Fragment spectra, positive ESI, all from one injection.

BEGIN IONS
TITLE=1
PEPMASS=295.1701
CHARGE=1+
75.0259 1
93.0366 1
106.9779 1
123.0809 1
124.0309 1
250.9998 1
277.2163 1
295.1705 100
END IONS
Likely siloxane background ion. A better scan would help confirm this. Retention 447 s. Collision energy 35.

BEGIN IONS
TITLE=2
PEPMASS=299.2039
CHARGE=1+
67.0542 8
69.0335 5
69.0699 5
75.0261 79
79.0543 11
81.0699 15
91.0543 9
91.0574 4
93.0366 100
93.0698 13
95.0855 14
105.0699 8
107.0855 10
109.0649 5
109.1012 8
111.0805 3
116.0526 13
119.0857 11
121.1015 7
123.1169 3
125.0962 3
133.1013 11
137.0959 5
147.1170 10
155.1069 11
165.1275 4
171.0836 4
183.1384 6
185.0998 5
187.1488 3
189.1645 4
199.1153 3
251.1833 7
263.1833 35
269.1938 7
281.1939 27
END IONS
Best ion formula, uncertain: C17H31O2S+. Retention 447 s. Collision energy 35.
Peak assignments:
  m/z 67.0542 C5H7+
  m/z 69.0335 C4H5O+
  m/z 69.0699 C5H9+
  m/z 75.0261 C3H7S+
  m/z 79.0543 C6H7+
  m/z 81.0699 C6H9+
  m/z 91.0543 C7H7+
  m/z 93.0366 C3H9OS+
  m/z 93.0698 C7H9+
  m/z 95.0855 C7H11+
  m/z 105.0699 C8H9+
  m/z 107.0855 C8H11+
  m/z 109.0649 C7H9O+
  m/z 109.1012 C8H13+
  m/z 119.0857 C9H11+
  m/z 121.1015 C9H13+
  m/z 133.1013 C10H13+
  m/z 137.0959 C9H13O+
  m/z 147.1170 C11H15+
  m/z 155.1069 C9H15O2+
  m/z 165.1275 C11H17O+
  m/z 183.1384 C11H19O2+
  m/z 185.0998 C10H17OS+
  m/z 251.1833 C16H27S+
  m/z 263.1833 C17H27S+
  m/z 269.1938 C16H29OS+
  m/z 281.1939 C17H29OS+

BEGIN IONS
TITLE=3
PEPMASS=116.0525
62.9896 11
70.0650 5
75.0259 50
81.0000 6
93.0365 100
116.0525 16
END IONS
Reads as aluminium adduct ion (AlC3H9N2O+). Retention 448 s. Collision energy 35.

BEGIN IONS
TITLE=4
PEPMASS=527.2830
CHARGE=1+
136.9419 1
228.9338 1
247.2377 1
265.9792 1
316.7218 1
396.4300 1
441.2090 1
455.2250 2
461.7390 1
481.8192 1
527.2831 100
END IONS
The ion is C25H44NaO10+. A better scan would help confirm this. Retention 450 s. Collision energy 35.

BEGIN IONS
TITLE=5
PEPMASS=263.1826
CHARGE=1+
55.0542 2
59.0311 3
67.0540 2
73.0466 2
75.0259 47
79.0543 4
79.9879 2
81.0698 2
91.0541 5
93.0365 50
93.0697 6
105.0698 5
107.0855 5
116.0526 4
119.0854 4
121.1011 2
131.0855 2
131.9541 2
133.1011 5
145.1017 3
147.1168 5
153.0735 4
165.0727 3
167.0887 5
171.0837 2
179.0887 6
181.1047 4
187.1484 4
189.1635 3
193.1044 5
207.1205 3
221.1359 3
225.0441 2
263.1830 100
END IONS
Small ions: 147.1168 C11H15+, 145.1017 C11H13+, 133.1011 C10H13+, 119.0854 C9H11+, 107.0855 C8H11+, 105.0698 C8H9+, 93.0697 C7H9+, 91.0541 C7H7+, 79.0543 C6H7+. Retention 452 s. Collision energy 35.

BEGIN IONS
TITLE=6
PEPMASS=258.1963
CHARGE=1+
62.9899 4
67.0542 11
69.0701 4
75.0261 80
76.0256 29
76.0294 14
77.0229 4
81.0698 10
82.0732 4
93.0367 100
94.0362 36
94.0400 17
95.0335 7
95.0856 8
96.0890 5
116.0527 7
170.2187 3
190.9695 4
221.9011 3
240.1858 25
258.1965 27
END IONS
Losses from the precursor: H2O to 240.1858. Small ions: 95.0856 C7H11+, 81.0698 C6H9+, 67.0542 C5H7+. Retention 452 s. Collision energy 35.

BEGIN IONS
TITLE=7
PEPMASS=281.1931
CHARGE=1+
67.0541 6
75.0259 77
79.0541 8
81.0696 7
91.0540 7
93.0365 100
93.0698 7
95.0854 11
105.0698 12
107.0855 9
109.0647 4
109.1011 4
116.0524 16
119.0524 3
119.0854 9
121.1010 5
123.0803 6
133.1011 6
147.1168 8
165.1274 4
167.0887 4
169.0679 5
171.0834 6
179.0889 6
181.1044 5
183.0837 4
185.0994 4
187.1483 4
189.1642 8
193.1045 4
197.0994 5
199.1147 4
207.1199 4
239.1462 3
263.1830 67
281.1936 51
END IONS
Losses from the precursor: H2O to 263.1830. Small ions: 147.1168 C11H15+, 133.1011 C10H13+, 123.0803 C8H11O+, 119.0854 C9H11+, 107.0855 C8H11+, 105.0698 C8H9+, 95.0854 C7H11+, 93.0698 C7H9+, 91.0540 C7H7+, 81.0696 C6H9+, 79.0541 C6H7+, 67.0541 C5H7+. Formula candidates: C17H29OS+, score 0.49. Retention 455 s. Collision energy 35.

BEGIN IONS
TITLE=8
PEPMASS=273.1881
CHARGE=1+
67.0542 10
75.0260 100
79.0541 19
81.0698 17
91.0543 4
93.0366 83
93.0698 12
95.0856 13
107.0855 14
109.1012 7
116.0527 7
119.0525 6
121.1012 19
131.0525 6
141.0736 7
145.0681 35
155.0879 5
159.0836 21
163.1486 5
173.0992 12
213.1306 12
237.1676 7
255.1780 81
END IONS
Losses from the precursor: H2O to 255.1780. Formula candidates: C15H29O2S+, score 0.90. Under C15H29O2S+: peaks explained: 255.1780 C15H27OS+, 237.1676 C15H25S+, 213.1306 C12H21OS+, 173.0992 C9H17OS+, 163.1486 C12H19+, 159.0836 C8H15OS+, 155.0879 C9H15S+, 145.0681 C7H13OS+, 141.0736 C8H13S+, 131.0525 C6H11OS+, 121.1012 C9H13+, 119.0525 C5H11OS+, 109.1012 C8H13+, 107.0855 C8H11+, 95.0856 C7H11+, 93.0698 C7H9+, 93.0366 C3H9OS+, 91.0543 C7H7+, 81.0698 C6H9+, 79.0541 C6H7+, 75.0260 C3H7S+, 67.0542 C5H7+. Retention 455 s. Collision energy 35.

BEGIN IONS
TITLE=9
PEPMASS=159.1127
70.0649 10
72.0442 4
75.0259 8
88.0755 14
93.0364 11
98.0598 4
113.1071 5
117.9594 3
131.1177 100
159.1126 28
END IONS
Likely 4-(2-hydroxyethyl)piperazine-1-carbaldehyde, O=CN1CCN(CCO)CC1 (C7H14N2O2, [M+H]+). Class: Diazinanes. Retention 457 s. Collision energy 35.
Possible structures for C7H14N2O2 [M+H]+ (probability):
  4-(2-hydroxyethyl)piperazine-1-carbaldehyde, O=CN1CCN(CCO)CC1 (72%)
  1-(2-hydroxyethyl)-3-methylpiperazin-2-one, CC1NCCN(CCO)C1=O (3%)
  none of these (25%)
Peak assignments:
  m/z 70.0649 C4H8N+
  m/z 88.0755 C4H10NO+
  m/z 98.0598 C5H8NO+
  m/z 113.1071 C6H13N2+
  m/z 131.1177 C6H15N2O+
  m/z 159.1126 C7H15N2O2+ (precursor)

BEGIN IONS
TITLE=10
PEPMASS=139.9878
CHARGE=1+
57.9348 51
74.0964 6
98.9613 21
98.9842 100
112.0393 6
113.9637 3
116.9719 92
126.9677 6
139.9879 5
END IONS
Likely inorganic or metal-containing ion. Retention 458 s. Collision energy 35.

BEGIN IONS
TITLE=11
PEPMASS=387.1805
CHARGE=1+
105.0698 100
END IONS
Tentatively Cc1ccc(C2OC3COC(c4ccc(C)cc4)OC3C(C(O)CO)O2)cc1 (C22H26O6, [M+H]+). Retention 460 s. Collision energy 35.
Possible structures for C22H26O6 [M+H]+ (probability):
  Cc1ccc(C2OC3COC(c4ccc(C)cc4)OC3C(C(O)CO)O2)cc1 (66%)
  Cc1ccccc1C1OC2COC(c3ccccc3C)OC2C(C(O)CO)O1 (3%)
  none of these (31%)
Peak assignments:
  m/z 105.0698 C8H9+

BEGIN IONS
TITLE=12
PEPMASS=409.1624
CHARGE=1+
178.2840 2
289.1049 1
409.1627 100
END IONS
The ion is C22H26NaO6+. Another ion of the same compound would help confirm this. Retention 461 s. Collision energy 35.

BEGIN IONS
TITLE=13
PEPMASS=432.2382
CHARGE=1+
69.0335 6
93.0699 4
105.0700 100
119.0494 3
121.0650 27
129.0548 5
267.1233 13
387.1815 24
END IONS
Best ion formula, uncertain: C24H34NO6+. Retention 461 s. Collision energy 35.
Peak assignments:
  m/z 69.0335 C4H5O+
  m/z 93.0699 C7H9+
  m/z 105.0700 C8H9+
  m/z 121.0650 C8H9O+
  m/z 129.0548 C6H9O3+
  m/z 267.1233 C14H19O5+

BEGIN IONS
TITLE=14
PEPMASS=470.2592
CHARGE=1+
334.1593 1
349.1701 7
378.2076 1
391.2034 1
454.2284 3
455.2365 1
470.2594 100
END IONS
[M]+ of C33H32N3; a weak lead is victoria blue B, CN(C)c1ccc(C(=C2C=CC(=[N+](C)C)C=C2)c2ccc(Nc3ccccc3)c3ccccc23)cc1 or something close to it. Retention 465 s. Collision energy 35.
Possible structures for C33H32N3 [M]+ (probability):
  victoria blue B, CN(C)c1ccc(C(=C2C=CC(=[N+](C)C)C=C2)c2ccc(Nc3ccccc3)c3ccccc23)cc1 (34%)
  none of these (66%)
Peak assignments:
  m/z 334.1593 C25H20N+
  m/z 349.1701 C25H21N2+
  m/z 454.2284 C32H28N3+
  m/z 455.2365 C32H29N3+•
  m/z 470.2594 C33H32N3+ (precursor)

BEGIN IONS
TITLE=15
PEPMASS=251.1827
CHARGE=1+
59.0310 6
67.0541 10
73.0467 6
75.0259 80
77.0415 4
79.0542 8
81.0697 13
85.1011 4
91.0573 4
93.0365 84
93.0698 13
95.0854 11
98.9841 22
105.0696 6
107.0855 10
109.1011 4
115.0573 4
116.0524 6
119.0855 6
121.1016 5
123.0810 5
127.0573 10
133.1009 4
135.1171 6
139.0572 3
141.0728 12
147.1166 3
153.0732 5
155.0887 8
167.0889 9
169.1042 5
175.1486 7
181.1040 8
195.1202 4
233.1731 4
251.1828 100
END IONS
Small ions: 135.1171 C10H15+, 133.1009 C10H13+, 121.1016 C9H13+, 119.0855 C9H11+, 107.0855 C8H11+, 105.0696 C8H9+, 95.0854 C7H11+, 93.0698 C7H9+, 81.0697 C6H9+, 79.0542 C6H7+, 67.0541 C5H7+. Retention 465 s. Collision energy 35.

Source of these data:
Source: Homo sapiens
Mass spectrometer: Thermo Orbitrap Fusion Lumos Tribrid
Clinical group: leukemia
Material: pre-infusion CD19 CAR-T cells
Method: reversed-phase positive mode
Run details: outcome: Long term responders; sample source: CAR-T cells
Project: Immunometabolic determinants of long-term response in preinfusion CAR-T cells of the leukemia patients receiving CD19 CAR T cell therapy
